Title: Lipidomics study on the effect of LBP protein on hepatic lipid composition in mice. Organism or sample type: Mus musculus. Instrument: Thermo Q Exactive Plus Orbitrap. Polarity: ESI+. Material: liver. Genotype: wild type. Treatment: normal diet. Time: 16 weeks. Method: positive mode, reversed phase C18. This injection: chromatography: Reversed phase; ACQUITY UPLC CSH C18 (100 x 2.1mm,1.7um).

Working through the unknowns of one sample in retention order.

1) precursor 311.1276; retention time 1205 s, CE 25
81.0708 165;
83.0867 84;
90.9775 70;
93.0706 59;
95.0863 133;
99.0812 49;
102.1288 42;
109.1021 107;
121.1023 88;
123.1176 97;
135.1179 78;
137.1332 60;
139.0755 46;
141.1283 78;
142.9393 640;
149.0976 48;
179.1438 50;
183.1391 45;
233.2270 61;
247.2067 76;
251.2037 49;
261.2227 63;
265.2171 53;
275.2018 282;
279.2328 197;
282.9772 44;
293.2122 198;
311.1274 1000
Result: By mass alone: 149.0976 C10H13O+, 141.1283 C9H17O+, 137.1332 C10H17+, 135.1179 C10H15+, 123.1176 C9H15+, 121.1023 C9H13+, 109.1021 C8H13+, 102.1288 C6H16N+, 99.0812 C6H11O+, 95.0863 C7H11+, 93.0706 C7H9+, 83.0867 C6H11+, 81.0708 C6H9+. The spectrum may be mixed.

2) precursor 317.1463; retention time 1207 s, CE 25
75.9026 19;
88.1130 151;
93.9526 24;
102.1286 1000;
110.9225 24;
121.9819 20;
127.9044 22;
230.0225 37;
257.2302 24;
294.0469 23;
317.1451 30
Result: By mass alone: 102.1286 C6H16N+, 88.1130 C5H14N+.

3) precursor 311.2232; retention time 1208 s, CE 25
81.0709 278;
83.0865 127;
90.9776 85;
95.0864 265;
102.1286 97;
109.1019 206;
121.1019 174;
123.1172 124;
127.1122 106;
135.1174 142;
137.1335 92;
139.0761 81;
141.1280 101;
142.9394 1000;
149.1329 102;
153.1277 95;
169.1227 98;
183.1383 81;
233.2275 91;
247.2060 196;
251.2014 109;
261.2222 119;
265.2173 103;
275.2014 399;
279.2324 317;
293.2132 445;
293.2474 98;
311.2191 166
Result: Composition C18H31O4+; not identified further. The spectrum may be mixed.

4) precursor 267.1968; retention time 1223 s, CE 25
81.0709 196 <C6H9+>;
83.0865 132 <C6H11+>;
85.0656 112 <C5H9O+>;
90.9776 133;
95.0864 254 <C7H11+>;
99.0813 121 <C6H11O+>;
107.0867 109 <C8H11+>;
109.0655 108 <C7H9O+>;
109.1019 163 <C8H13+>;
113.0606 104 <C6H9O2+>;
113.0973 117 <C7H13O+>;
121.1022 138 <C9H13+>;
133.1018 173 <C10H13+>;
135.1175 150 <C10H15+>;
137.0973 137 <C9H13O+>;
147.1178 122 <C11H15+>;
151.1122 121 <C10H15O+>;
155.1434 120;
165.1286 117 <C11H17O+>;
198.9961 119;
203.1807 200 <C15H23+ (CH2O2 + H2O lost)>;
213.1644 113;
221.1911 223 <C15H25O+ (CH2O2 lost)>;
231.1756 148 <C16H23O+ (2 H2O lost)>;
239.2015 197;
249.1516 149;
249.1859 944;
267.1975 1000 <precursor>
Result: Composition C16H27O3+; not identified further. Confidence 1.00.

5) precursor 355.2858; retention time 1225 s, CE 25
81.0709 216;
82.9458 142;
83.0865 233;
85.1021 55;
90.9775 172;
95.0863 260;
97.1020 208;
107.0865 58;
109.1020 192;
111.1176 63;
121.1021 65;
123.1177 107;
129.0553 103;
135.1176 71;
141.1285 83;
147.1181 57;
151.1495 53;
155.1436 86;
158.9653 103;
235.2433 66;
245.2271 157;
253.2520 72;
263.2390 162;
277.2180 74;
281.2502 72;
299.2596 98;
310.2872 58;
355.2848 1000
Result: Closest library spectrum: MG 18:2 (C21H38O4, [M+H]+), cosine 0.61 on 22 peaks; too weak to name it. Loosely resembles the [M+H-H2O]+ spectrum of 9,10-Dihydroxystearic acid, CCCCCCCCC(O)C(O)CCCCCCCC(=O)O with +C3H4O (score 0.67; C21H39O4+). Candidate ion formulas, none certain: C21H39O4+, score 0.83. If right, neutral C21H38O4, [M+H]+. Under C21H39O4+: main product ions: 299.2596 C18H35O3+, 281.2502 C18H33O2+, 277.2180 C18H29O2+, 263.2390 C18H31O+, 235.2433 C17H31+, 155.1436 C10H19O+, 151.1495 C11H19+, 147.1181 C11H15+, 141.1285 C9H17O+, 135.1176 C10H15+, 129.0553 C6H9O3+, 123.1177 C9H15+, 121.1021 C9H13+, 111.1176 C8H15+, 109.1020 C8H13+, 107.0865 C8H11+, 97.1020 C7H13+, 95.0863 C7H11+, 85.1021 C6H13+, 83.0865 C6H11+, 81.0709 C6H9+.

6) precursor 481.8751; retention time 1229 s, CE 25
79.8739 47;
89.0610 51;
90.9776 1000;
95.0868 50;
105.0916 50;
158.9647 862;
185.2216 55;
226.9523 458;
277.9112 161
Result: Reads as inorganic or metal-containing ion. Confidence 0.80.

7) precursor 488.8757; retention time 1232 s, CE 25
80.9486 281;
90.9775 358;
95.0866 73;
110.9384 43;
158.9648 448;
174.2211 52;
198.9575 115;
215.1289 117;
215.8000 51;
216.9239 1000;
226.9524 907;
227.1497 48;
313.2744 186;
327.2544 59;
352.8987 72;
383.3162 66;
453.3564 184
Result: Reads as inorganic or metal-containing ion. Confidence 0.80.

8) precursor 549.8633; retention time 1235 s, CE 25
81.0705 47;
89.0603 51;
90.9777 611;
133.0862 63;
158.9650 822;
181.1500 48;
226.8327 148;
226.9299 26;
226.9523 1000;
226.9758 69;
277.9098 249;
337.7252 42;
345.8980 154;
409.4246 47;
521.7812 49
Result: Reads as inorganic or metal-containing ion. Confidence 0.80.

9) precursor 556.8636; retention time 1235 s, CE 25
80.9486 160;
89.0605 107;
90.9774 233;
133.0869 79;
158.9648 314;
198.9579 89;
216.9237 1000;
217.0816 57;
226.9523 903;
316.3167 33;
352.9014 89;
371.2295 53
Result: Reads as inorganic or metal-containing ion. Confidence 0.80.

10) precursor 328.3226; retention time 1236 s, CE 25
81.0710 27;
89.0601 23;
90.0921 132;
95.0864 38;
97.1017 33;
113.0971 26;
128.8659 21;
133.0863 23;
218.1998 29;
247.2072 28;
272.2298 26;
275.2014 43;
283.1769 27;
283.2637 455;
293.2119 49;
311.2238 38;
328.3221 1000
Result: Best ion formula, uncertain: C20H42NO2+. The call may need more than this one scan.

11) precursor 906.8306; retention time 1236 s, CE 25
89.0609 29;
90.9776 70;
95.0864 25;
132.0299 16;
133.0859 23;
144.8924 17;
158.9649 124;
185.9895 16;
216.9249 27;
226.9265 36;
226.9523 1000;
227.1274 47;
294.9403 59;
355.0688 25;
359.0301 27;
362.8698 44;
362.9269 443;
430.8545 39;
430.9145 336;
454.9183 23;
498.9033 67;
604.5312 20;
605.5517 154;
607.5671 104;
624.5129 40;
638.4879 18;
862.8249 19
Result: Probably not a sample metabolite as such: salt cluster ion, C13H13O26Na14+. Confidence 0.90.

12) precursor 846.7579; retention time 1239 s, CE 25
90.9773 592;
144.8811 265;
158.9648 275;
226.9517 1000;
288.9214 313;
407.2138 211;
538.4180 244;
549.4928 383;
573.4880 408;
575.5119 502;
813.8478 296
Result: Best ion formula, uncertain: C53H100NO6+. Some main peaks are unassigned, so the spectrum may be mixed.

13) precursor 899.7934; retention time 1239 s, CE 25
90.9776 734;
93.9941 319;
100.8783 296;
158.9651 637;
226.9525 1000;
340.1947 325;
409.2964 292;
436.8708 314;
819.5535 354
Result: Composition C57H104NO6+; not identified further. What was isolated is the M+1 isotope of that ion.

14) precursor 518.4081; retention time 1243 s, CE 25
90.9774 154;
125.0969 137 <C8H13O+>;
152.8779 70;
174.9344 61;
189.1135 235 <C9H17O4+>;
227.1293 614 <C12H19O4+>;
245.1398 433 <C12H21O5+>;
275.2607 71 <C16H35O3+>;
313.2744 699;
326.9075 73;
341.2679 129;
429.9543 65;
483.3706 1000 <C28H51O6+ (H2O + NH3 lost)>;
510.7697 68
Result: Best ion formula, uncertain: C28H56NO7+.

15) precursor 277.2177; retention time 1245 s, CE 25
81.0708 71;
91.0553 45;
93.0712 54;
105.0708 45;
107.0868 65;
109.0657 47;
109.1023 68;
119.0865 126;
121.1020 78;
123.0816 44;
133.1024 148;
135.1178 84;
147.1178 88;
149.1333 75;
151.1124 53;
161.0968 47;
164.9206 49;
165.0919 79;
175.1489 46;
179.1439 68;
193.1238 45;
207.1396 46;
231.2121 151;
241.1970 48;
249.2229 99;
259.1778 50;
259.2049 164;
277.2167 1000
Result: Precursor loses CO to 249.2229, 2 H2O to 241.1970, CH2O2 to 231.2121. By mass alone: 149.1333 C11H17+, 147.1178 C11H15+, 135.1178 C10H15+, 133.1024 C10H13+, 123.0816 C8H11O+, 121.1020 C9H13+, 119.0865 C9H11+, 109.1023 C8H13+, 109.0657 C7H9O+, 107.0868 C8H11+, 105.0708 C8H9+, 93.0712 C7H9+, 91.0553 C7H7+, 81.0708 C6H9+. Often a marker: 91.0553 (benzyl or tropylium); isomers are possible.
